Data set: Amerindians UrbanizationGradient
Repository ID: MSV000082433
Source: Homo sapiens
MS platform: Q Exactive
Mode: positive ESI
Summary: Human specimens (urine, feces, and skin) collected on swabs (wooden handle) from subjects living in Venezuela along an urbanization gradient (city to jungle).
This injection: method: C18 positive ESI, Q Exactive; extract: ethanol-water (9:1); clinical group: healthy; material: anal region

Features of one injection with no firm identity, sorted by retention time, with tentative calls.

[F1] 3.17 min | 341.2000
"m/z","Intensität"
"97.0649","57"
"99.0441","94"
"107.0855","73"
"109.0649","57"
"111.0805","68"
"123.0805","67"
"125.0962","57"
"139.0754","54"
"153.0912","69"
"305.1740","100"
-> By mass alone: 107.0855 C8H11+.

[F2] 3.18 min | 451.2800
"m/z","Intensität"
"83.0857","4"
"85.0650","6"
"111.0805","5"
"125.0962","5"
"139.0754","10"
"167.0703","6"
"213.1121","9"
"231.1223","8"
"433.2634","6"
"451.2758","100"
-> By mass alone: 83.0857 C6H11+. Candidate ion formulas, none certain: C24H39N2O6+ (95% of fragment height).

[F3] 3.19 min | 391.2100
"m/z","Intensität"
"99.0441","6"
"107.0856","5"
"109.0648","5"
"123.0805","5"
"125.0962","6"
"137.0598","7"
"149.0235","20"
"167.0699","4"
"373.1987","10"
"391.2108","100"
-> Best ion formula, uncertain: C20H32NaO6+.
Assigned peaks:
  m/z 99.0441 C5H7O2+
  m/z 107.0856 C8H11+
  m/z 109.0648 C7H9O+
  m/z 137.0598 C8H9O2+
  m/z 149.0235 C8H5O3+
  m/z 167.0699 C9H11O3+
  m/z 373.1987 C20H30NaO5+ (H2O lost)
  m/z 391.2108 precursor
